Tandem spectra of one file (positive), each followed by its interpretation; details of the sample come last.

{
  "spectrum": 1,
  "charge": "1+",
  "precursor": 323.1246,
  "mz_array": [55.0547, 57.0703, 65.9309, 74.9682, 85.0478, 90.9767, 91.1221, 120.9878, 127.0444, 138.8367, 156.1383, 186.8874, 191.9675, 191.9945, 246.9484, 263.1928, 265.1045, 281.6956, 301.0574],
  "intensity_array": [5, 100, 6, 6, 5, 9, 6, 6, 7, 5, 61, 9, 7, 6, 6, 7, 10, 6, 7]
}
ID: By mass alone: 57.0703 C4H9+, 55.0547 C4H7+. Tentative formulas, best first: C15H19N2O6+ (37% of fragment height). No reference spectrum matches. Elutes at 7.3 min.

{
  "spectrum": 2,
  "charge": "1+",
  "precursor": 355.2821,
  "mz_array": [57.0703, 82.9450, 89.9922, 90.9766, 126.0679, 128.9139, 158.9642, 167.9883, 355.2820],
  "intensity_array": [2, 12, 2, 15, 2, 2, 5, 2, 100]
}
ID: Composition C19H40NaO4+; not identified further. This ion alone may not settle the call. Elutes at 7.3 min.

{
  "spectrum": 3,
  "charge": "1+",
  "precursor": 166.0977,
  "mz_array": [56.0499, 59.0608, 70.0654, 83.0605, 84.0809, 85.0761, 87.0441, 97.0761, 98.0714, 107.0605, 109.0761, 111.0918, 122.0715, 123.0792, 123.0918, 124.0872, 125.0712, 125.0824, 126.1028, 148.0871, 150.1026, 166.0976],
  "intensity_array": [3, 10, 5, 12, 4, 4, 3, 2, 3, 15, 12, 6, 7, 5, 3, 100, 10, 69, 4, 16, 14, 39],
  "label": ["", "C2H7N2+ (C6H5NO lost)", "C4H8N+ (C4H4N2O lost)", "C4H7N2+ (C4H5NO lost)", "", "", "", "", "", "C6H7N2+ (C2H5NO lost)", "C6H9N2+ (C2H3NO lost)", "C6H11N2+ (C2HNO lost)", "C6H8N3+ (C2H4O lost)", "", "", "C6H10N3+ (C2H2O lost)", "C6H9N2O+ (C2H3N lost)", "", "", "C8H10N3+ (H2O lost)", "", "C8H12N3O+ (precursor)"]
}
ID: C8H12N3O+; most likely C8H11N3O as [M+H]+. No structure assigned. Elutes at 7.3 min.
Possible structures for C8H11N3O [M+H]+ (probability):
N-(2,5-dimethylpyrimidin-4-yl)acetamide, CC(=O)Nc1nc(C)ncc1C (in silico) 0.09
CC(=O)Nc1cnc(C)nc1C (in silico) 0.04
CC(=O)Nc1nc(C)cnc1C (in silico) 0.04
not listed 0.83

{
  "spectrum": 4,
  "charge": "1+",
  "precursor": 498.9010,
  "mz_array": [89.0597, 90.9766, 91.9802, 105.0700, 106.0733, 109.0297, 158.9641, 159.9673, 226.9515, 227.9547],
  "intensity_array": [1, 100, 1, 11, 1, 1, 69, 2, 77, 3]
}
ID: Reads as salt cluster ion (C7H3O10F6Na6+). Elutes at 7.4 min.

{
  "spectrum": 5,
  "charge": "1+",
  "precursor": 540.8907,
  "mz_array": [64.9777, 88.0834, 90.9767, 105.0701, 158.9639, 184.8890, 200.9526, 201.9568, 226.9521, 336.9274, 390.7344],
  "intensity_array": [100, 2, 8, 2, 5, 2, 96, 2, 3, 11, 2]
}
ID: Reads as inorganic or metal-containing ion. Elutes at 7.3 min.

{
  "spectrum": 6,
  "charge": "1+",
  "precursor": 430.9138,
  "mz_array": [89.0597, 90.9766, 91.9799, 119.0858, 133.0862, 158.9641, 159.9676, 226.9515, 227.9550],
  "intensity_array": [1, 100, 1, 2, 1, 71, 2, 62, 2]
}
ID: Reads as salt cluster ion (C6H6O12Na7+). Elutes at 7.5 min.

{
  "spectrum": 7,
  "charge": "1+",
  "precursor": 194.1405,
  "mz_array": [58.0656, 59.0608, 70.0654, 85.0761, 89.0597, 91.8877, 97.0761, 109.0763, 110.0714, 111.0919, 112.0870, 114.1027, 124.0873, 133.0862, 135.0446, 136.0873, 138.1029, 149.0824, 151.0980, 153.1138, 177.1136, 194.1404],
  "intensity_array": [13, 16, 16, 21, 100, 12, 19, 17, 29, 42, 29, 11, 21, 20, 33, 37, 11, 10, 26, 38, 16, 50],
  "label": ["C3H8N+ (C6H8N4 lost)", "C2H7N2+ (C7H9N3 lost)", "C4H8N+ (C5H8N4 lost)", "C4H9N2+ (C5H7N3 lost)", "", "", "C5H9N2+ (C4H7N3 lost)", "C6H9N2+ (C3H7N3 lost)", "C5H8N3+ (C4H8N2 lost)", "C6H11N2+ (C3H5N3 lost)", "C5H10N3+ (C4H6N2 lost)", "C5H12N3+ (C4H4N2 lost)", "C6H10N3+ (C3H6N2 lost)", "", "", "C7H10N3+ (C2H6N2 lost)", "C7H12N3+ (C2H4N2 lost)", "C7H9N4+ (C2H7N lost)", "C7H11N4+ (C2H5N lost)", "C7H13N4+ (C2H3N lost)", "", "C9H16N5+ (precursor)"]
}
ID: Ion formula probably C9H16N5+. This scan alone may not settle the call. Elutes at 7.5 min.

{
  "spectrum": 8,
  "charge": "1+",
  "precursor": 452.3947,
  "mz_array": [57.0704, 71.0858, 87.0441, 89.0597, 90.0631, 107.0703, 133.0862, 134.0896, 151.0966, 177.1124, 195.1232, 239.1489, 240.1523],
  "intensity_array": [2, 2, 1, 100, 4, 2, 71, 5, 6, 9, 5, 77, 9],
  "label": ["", "", "", "", "", "", "", "", "C6H15O4+", "", "C8H19O5+", "C10H23O6+", ""]
}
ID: Likely CCCCCCCCCCCCCCOCCOCCOCCOCCOCCO or a close isomer (C24H50O6, [M+NH4]+). Elutes at 7.5 min.
Possible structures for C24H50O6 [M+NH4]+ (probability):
CCCCCCCCCCCCCCOCCOCCOCCOCCOCCO 0.75
not listed 0.25

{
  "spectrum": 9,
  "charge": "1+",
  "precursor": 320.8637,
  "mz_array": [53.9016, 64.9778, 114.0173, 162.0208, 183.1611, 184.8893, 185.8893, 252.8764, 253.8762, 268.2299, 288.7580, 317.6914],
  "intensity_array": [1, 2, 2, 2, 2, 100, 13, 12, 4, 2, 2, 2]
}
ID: Reads as inorganic or metal-containing ion. Elutes at 7.4 min.

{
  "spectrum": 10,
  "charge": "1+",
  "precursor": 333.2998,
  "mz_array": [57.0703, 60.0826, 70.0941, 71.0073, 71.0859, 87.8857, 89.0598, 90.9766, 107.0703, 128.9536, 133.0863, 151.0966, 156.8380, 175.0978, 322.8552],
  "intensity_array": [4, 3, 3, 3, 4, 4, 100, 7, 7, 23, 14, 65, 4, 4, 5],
  "label": ["C4H9+", "", "", "", "", "", "", "", "C4H11O3+", "", "", "C6H15O4+ (C13H26 lost)", "", "", ""]
}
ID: Tentatively 2-[2-(2-tridecoxyethoxy)ethoxy]ethanol, CCCCCCCCCCCCCOCCOCCOCCO or a related isomer (C19H40O4, [M+H]+). Elutes at 7.3 min.
Possible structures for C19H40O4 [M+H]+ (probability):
2-[2-(2-tridecoxyethoxy)ethoxy]ethanol, CCCCCCCCCCCCCOCCOCCOCCO 0.70
not listed 0.30

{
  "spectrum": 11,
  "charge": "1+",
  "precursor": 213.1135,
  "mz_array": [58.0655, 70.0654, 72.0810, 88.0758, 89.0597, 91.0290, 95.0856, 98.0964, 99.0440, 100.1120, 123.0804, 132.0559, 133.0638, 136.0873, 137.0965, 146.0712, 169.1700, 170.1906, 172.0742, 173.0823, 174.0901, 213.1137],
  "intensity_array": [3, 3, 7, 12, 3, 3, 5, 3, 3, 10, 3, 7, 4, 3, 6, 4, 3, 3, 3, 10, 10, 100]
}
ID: Ion formula probably C12H13N4+. This scan alone may not settle the call. Elutes at 7.5 min.

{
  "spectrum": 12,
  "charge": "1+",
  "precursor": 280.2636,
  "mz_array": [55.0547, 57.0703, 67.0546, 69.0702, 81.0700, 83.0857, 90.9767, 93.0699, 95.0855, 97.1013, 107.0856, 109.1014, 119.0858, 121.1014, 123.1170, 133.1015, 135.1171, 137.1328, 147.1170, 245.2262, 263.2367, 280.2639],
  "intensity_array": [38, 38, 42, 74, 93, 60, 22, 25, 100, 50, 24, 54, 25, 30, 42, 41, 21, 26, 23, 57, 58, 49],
  "label": ["C4H7+", "C4H9+", "C5H7+", "C5H9+", "C6H9+ (C12H25NO lost)", "C6H11+ (C12H23NO lost)", "", "C7H9+ (C11H25NO lost)", "C7H11+ (C11H23NO lost)", "C7H13+ (C11H21NO lost)", "C8H11+ (C10H23NO lost)", "C8H13+ (C10H21NO lost)", "C9H11+ (C9H23NO lost)", "C9H13+ (C9H21NO lost)", "C9H15+ (C9H19NO lost)", "C10H13+ (C8H21NO lost)", "C10H15+ (C8H19NO lost)", "C10H17+ (C8H17NO lost)", "C11H15+ (C7H19NO lost)", "C18H29+ (H2O + NH3 lost)", "C18H31O+ (NH3 lost)", "C18H34NO+ (precursor)"]
}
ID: A weak lead: FA 18:2 amide, C18H33NO, [M+H]+. Elutes at 7.2 min.

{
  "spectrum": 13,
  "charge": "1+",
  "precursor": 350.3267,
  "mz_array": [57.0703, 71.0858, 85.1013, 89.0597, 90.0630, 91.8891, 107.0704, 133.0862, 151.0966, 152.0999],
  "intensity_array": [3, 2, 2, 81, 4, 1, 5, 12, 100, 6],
  "label": ["", "", "", "", "", "", "C4H11O3+", "", "C6H15O4+ (C13H29N lost)", ""]
}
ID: Tentatively 2-[2-(2-tridecoxyethoxy)ethoxy]ethanol, CCCCCCCCCCCCCOCCOCCOCCO or a related isomer (C19H40O4, [M+NH4]+). Elutes at 7.2 min.
Possible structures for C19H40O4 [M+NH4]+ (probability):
2-[2-(2-tridecoxyethoxy)ethoxy]ethanol, CCCCCCCCCCCCCOCCOCCOCCO 0.50
2-[2-(2-tridecan-2-yloxyethoxy)ethoxy]ethanol, CCCCCCCCCCCC(C)OCCOCCOCCO 0.09
not listed 0.41

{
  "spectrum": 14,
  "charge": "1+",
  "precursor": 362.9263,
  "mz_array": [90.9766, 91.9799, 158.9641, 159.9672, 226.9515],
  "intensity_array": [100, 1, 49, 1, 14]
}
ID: Reads as salt cluster ion (C5H5O10Na6+). Elutes at 7.3 min.

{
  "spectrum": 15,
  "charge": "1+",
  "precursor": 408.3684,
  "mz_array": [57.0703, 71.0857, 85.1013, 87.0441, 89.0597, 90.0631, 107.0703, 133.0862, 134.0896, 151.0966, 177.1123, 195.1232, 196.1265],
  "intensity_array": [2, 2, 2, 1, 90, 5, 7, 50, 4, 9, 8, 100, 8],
  "label": ["", "", "", "", "", "", "C4H11O3+", "", "", "C6H15O4+", "", "C8H19O5+", ""]
}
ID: Tentatively 2-[2-[2-(2-tetradecoxyethoxy)ethoxy]ethoxy]ethanol, CCCCCCCCCCCCCCOCCOCCOCCOCCO or a related isomer (C22H46O5, [M+NH4]+). Elutes at 7.5 min.
Possible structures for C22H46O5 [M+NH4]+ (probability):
2-[2-[2-(2-tetradecoxyethoxy)ethoxy]ethoxy]ethanol, CCCCCCCCCCCCCCOCCOCCOCCOCCO 0.64
not listed 0.36

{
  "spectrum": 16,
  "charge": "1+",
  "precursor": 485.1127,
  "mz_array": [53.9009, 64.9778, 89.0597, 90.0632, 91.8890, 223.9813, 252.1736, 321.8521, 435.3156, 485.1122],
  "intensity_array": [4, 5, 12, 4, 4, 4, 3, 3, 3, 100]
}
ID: Composition C23H21F3N2NaO3S+; not identified further. This ion alone may not settle the call. Elutes at 7.3 min.

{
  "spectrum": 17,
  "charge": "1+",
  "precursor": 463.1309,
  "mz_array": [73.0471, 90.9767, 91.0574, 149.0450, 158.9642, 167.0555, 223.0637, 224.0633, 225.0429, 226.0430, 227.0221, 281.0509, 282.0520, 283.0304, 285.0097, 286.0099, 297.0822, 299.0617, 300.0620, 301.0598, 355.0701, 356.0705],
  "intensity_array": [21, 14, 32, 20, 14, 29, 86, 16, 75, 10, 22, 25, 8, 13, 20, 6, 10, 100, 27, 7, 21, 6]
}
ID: No confident formula. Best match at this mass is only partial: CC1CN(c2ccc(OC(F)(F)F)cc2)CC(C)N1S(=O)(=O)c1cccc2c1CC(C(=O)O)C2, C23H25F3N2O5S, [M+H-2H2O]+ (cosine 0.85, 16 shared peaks). Elutes at 7.3 min.

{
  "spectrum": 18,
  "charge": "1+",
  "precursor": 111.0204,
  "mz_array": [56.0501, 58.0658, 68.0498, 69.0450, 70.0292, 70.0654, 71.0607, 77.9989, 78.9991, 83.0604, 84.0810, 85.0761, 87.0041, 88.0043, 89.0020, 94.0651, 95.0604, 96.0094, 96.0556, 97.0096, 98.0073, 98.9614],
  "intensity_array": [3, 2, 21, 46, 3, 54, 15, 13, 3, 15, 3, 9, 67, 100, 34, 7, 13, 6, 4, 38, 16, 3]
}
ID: No confident formula. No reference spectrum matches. Elutes at 7.2 min.

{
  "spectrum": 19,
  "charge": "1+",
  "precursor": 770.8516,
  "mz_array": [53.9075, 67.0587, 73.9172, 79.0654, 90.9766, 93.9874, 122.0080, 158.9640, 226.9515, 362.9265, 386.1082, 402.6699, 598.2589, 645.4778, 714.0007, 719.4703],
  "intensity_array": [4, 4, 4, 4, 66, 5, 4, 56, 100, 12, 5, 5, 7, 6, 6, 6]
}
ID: Reads as salt cluster ion (C11H11O22Na12+). This scan alone may not settle the call. Elutes at 7.4 min.

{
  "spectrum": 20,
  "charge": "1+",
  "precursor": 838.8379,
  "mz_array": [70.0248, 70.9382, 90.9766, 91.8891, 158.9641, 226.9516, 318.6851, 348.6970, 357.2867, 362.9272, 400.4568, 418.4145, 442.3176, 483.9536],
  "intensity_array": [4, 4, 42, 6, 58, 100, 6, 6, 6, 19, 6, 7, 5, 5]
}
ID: Reads as salt cluster ion (C12H12O24Na13+). This scan alone may not settle the call. Elutes at 7.4 min.

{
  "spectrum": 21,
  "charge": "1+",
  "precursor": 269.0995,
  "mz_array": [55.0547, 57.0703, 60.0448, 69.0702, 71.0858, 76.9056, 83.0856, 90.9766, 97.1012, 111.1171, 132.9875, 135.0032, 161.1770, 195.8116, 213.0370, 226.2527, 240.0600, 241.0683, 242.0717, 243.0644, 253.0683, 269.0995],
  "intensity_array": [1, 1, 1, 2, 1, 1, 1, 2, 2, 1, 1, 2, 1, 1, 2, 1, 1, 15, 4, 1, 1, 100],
  "label": ["C4H7+", "C4H9+", "", "C5H9+", "C5H11+ (C12H6OS lost)", "", "C6H11+ (C11H6OS lost)", "", "", "", "", "", "", "", "C13H9OS+ (C4H8 lost)", "", "", "C15H13OS+ (C2H4 lost)", "", "", "C16H13OS+ (CH4 lost)", "C17H17OS+ (precursor)"]
}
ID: Likely 2,4-Diethyl-thioxanthen-9-one, CCc1cc(CC)c2sc3ccccc3c(=O)c2c1 (C17H16OS, [M+H]+). Elutes at 7.3 min.
Possible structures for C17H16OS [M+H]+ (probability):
2,4-Diethyl-thioxanthen-9-one, CCc1cc(CC)c2sc3ccccc3c(=O)c2c1 0.82
not listed 0.18

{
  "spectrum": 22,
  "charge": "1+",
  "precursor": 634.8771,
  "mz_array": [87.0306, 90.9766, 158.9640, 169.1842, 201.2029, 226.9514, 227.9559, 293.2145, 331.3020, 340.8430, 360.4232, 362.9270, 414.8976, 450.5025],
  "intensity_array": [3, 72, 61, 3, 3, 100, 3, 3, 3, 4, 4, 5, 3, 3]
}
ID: Reads as inorganic or metal-containing ion. Elutes at 7.5 min.

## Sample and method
Mass spectrometer: Q Exactive
Study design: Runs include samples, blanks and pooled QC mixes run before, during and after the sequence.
Data set: Laboratory UC Berkeley Metabolomics
